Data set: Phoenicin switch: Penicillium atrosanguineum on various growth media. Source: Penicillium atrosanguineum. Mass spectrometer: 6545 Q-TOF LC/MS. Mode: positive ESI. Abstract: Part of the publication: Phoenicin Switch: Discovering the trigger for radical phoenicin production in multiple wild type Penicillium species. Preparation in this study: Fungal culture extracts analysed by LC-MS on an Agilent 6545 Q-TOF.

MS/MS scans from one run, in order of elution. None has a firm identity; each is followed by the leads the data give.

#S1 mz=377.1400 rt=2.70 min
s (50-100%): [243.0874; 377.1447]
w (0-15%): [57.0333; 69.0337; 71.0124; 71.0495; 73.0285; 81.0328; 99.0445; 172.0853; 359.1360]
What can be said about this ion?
Formula candidates: C14H26NaO10+, score 0.13. Fragments with one fitting formula: 99.0445 C5H7O2+, 57.0333 C3H5O+.

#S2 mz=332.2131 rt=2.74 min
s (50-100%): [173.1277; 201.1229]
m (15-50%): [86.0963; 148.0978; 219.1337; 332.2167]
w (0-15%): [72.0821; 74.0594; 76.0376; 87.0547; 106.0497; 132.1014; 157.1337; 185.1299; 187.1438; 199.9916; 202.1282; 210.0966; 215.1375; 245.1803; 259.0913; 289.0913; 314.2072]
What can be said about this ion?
Fragments with one fitting formula: 157.1337 C8H17N2O+, 106.0497 C3H8NO3+, 86.0963 C5H12N+. Often a marker: 86.0963 (leucine or isoleucine immonium); isomers are possible.

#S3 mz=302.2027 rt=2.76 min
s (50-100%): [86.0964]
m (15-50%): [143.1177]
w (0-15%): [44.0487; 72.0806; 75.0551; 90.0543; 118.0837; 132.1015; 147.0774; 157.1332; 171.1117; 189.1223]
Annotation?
Fragments with one fitting formula: 90.0543 C3H8NO2+, 86.0964 C5H12N+, 72.0806 C4H10N+, 44.0487 C2H6N+. Often a marker: 86.0964 (leucine or isoleucine immonium); isomers are possible.

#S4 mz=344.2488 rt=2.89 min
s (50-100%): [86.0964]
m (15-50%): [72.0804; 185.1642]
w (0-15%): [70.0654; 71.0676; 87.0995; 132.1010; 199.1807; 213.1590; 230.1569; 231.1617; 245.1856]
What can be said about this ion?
Fragments with one fitting formula: 86.0964 C5H12N+, 72.0804 C4H10N+, 70.0654 C4H8N+. Often a marker: 86.0964 (leucine or isoleucine immonium); isomers are possible.

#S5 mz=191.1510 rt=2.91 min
s (50-100%): [149.1068 [C9H13N2+ (C3H6 lost)]; 191.1533 [C12H19N2+ precursor]]
m (15-50%): [109.0759 [C6H9N2+ (C6H10 lost)]; 135.0907 [C8H11N2+ (C4H8 lost)]; 150.1145 [C9H14N2+•]]
w (0-15%): [42.0331 [C2H4N+]; 55.0547 [C4H7+]; 56.9643; 67.0537 [C5H7+]; 68.0498 [C4H6N+]; 80.0494 [C5H6N+]; 82.0646 [C5H8N+]; 92.0486; 93.0562; 108.0669; 108.0811 [C7H10N+ (C5H9N lost)]; 115.0545; 117.0684; 121.0762 [C7H9N2+ (C5H10 lost)]; 133.0735; 134.0953 [C9H12N+ (C3H7N lost)]; 147.0907; 162.1143; 162.1275; 163.1235 [C10H15N2+ (C2H4 lost)]; 175.1224; 176.1287; 189.1408]
What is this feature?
Likely formula C12H18N2 ([M+H]+, ion C12H19N2+).

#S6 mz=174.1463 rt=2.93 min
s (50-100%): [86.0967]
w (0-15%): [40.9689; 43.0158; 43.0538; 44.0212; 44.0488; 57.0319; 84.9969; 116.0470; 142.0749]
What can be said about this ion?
Fragments with one fitting formula: 44.0488 C2H6N+.

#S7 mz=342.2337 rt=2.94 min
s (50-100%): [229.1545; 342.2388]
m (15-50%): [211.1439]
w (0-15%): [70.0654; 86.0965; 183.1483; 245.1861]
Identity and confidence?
Fragments with one fitting formula: 86.0965 C5H12N+, 70.0654 C4H8N+. Often a marker: 70.0654 (proline immonium); isomers are possible.

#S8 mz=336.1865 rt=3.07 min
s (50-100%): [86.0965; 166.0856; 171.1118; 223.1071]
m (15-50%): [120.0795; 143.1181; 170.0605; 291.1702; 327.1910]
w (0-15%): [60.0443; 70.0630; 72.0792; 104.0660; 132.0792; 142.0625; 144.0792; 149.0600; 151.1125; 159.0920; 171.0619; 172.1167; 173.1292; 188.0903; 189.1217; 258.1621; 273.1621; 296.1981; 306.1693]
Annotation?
Fragments with one fitting formula: 151.1125 C10H15O+, 143.1181 C7H15N2O+, 86.0965 C5H12N+, 60.0443 C2H6NO+. Often a marker: 86.0965 (leucine or isoleucine immonium); isomers are possible.

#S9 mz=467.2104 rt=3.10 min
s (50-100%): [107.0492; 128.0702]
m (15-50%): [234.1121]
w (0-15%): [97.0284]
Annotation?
Formula candidates: C25H31N4O3S+, score 0.12.

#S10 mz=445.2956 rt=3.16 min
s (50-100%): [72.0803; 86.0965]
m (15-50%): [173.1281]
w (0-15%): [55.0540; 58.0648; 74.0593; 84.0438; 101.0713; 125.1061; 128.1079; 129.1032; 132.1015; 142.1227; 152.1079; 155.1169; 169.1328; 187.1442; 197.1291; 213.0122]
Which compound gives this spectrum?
Fragments with one fitting formula: 128.1079 C7H14NO+, 86.0965 C5H12N+, 74.0593 C3H8NO+, 72.0803 C4H10N+. Often a marker: 86.0965 (leucine or isoleucine immonium); isomers are possible.

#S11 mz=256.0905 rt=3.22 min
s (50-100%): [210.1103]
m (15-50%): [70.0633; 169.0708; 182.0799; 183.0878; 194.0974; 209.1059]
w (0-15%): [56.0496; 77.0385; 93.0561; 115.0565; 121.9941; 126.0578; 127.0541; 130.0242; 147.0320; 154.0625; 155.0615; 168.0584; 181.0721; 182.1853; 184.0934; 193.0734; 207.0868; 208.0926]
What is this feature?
Fragments with one fitting formula: 127.0541 C10H7+, 77.0385 C6H5+.

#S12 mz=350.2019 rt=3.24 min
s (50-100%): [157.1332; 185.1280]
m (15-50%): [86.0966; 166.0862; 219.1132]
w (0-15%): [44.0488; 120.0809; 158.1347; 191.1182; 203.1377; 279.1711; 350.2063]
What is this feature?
Fragments with one fitting formula: 120.0809 C8H10N+, 86.0966 C5H12N+. Often a marker: 86.0966 (leucine or isoleucine immonium); isomers are possible.

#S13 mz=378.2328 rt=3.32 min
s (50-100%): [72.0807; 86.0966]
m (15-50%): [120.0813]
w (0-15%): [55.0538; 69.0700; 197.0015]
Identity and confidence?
Fragments with one fitting formula: 120.0813 C8H10N+, 86.0966 C5H12N+, 72.0807 C4H10N+. Often a marker: 120.0813 (phenylalanine immonium), 86.0966 (leucine or isoleucine immonium); isomers are possible.

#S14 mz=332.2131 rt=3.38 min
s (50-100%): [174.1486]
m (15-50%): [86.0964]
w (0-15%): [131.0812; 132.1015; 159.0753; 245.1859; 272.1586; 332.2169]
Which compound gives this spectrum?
Fragments with one fitting formula: 131.0812 C5H11N2O2+, 86.0964 C5H12N+. Often a marker: 86.0964 (leucine or isoleucine immonium); isomers are possible.

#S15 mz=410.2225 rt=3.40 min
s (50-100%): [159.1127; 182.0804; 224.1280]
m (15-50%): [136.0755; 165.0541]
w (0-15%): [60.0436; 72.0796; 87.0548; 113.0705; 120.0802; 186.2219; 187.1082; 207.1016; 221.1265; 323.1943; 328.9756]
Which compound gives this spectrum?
Fragments with one fitting formula: 87.0548 C3H7N2O+, 72.0796 C4H10N+, 60.0436 C2H6NO+.

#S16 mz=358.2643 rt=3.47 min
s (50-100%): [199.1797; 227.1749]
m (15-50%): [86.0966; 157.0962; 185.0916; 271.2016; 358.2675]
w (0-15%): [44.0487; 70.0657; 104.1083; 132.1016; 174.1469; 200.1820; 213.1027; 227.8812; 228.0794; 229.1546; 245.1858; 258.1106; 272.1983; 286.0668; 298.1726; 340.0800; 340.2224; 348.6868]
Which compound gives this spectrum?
Fragments with one fitting formula: 86.0966 C5H12N+, 70.0657 C4H8N+. Often a marker: 86.0966 (leucine or isoleucine immonium); isomers are possible.

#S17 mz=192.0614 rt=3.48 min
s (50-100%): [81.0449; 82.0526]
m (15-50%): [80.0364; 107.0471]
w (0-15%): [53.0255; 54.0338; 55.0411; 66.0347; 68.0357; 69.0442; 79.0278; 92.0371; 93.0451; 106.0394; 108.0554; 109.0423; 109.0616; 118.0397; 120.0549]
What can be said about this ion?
Formula candidates: C5H10N3O5+, score 0.19. Fragments with one fitting formula: 54.0338 C3H4N+.

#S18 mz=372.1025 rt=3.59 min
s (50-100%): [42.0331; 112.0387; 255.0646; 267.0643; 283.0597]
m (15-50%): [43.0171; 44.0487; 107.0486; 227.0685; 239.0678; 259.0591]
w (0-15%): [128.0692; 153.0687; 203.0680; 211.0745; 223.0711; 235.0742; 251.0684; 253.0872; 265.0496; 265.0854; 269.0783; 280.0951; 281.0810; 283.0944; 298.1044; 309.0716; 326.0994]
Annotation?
Formula candidates: C18H18N3O4S+, score 0.21. Fragments with one fitting formula: 112.0387 C5H6NO2+, 44.0487 C2H6N+, 43.0171 C2H3O+, 42.0331 C2H4N+.

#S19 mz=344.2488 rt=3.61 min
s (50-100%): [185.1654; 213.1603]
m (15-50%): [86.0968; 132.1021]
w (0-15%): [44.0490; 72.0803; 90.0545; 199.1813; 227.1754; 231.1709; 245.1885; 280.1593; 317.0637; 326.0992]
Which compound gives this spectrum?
Fragments with one fitting formula: 132.1021 C6H14NO2+, 86.0968 C5H12N+, 72.0803 C4H10N+. Often a marker: 86.0968 (leucine or isoleucine immonium); isomers are possible.
